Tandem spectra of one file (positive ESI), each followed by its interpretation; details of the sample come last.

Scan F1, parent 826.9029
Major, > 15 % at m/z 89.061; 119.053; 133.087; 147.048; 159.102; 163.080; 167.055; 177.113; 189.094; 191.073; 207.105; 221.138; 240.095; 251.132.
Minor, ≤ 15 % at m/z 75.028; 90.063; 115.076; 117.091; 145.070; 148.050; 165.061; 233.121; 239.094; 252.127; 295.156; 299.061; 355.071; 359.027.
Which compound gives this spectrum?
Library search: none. Formula: undetermined. Small ions: 115.076 C6H11O2+. RT 9.4 min.

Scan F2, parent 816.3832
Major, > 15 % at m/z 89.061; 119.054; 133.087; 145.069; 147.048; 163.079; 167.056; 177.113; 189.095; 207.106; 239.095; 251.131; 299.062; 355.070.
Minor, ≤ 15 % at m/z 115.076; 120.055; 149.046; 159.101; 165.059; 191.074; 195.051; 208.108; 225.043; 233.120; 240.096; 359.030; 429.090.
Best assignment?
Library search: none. Formula: undetermined. Small ions: 115.076 C6H11O2+, 89.061 C4H9O2+. Possible markers: 89.061 (polyethylene glycol unit). RT 9.5 min.

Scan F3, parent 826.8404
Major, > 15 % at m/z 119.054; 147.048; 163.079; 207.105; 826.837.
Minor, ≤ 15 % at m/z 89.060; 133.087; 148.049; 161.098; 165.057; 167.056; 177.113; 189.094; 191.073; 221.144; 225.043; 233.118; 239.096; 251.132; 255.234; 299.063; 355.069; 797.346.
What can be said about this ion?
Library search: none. Formula: undetermined. Small ions: 89.060 C4H9O2+. Possible markers: 89.060 (polyethylene glycol unit). RT 9.5 min.

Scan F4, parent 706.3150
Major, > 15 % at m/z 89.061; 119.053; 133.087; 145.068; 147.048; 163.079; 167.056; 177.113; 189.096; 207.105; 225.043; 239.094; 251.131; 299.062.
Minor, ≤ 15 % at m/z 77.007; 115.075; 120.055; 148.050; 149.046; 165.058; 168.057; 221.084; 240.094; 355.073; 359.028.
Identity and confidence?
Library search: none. Formula: undetermined. Small ions: 89.061 C4H9O2+. Possible markers: 89.061 (polyethylene glycol unit). RT 9.5 min.

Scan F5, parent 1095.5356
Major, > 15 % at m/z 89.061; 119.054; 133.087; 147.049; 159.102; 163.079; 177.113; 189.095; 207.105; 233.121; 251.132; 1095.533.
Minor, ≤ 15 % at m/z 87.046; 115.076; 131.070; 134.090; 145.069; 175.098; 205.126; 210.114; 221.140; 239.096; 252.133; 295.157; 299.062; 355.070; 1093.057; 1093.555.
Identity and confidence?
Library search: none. Formula: undetermined. Small ions: 115.076 C6H11O2+. RT 9.7 min.

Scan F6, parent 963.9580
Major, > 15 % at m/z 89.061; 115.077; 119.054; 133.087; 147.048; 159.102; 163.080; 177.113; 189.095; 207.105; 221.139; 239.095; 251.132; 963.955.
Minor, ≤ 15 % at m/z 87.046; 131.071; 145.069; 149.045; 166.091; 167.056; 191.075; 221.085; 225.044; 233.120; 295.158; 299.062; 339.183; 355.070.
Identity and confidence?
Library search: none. Formula: undetermined. Small ions: 131.071 C6H11O3+. RT 9.9 min.

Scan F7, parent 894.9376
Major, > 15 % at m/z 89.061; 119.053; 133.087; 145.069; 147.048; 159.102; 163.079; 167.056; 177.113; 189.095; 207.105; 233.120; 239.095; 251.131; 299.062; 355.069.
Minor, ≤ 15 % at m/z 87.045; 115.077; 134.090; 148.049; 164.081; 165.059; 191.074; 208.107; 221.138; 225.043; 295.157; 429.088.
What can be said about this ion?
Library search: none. Formula: undetermined. Small ions: 89.061 C4H9O2+. Possible markers: 89.061 (polyethylene glycol unit). RT 9.9 min.

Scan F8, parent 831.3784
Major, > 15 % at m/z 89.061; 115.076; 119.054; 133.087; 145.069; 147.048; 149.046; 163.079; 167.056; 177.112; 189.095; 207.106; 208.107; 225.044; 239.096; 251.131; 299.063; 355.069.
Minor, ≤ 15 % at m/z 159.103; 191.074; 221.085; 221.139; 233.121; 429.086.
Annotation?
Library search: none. Formula: undetermined. Small ions: 115.076 C6H11O2+. RT 9.9 min.

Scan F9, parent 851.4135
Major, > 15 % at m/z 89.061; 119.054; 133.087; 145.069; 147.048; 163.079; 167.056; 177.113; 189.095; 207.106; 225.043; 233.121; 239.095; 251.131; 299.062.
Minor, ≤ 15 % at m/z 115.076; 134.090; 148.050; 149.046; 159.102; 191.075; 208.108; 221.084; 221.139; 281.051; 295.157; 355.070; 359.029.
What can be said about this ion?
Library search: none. Formula: undetermined. Small ions: 115.076 C6H11O2+. RT 9.9 min.

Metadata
Source: Homo sapiens
Mass spectrometer: maXis
Sample metadata: material: hand skin swab; side: Right; extract: methanol 100%; clinical group: transplant recipients, chronic illness; time: lab visit; method: reverse phase C18, ESI positive, maXis Impact HD; treatment: immunosuppressant therapy after organ transplant
Dataset: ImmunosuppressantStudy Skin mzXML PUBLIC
